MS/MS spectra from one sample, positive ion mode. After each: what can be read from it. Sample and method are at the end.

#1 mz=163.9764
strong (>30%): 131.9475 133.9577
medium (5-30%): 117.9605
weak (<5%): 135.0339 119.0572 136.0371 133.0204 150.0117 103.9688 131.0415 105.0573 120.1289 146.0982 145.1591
Likely inorganic or metal-containing ion. A better scan would help confirm this. It comes off at 18.7 min.

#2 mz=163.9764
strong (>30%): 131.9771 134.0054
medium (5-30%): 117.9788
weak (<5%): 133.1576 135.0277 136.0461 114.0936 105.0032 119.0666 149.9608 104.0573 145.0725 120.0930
Likely inorganic or metal-containing ion. A better scan would help confirm this. It comes off at 18.7 min.

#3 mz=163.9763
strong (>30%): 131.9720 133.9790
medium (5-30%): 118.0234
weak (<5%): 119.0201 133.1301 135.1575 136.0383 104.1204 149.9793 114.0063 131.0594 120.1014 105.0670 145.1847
Likely inorganic or metal-containing ion. A better scan would help confirm this. It comes off at 18.7 min.

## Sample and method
Acquired on: LTQ Orbitrap Velos (Thermo Scientific)
Preparation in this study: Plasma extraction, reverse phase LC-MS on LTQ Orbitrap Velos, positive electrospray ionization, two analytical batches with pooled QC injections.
Run type: pooled QC
Title: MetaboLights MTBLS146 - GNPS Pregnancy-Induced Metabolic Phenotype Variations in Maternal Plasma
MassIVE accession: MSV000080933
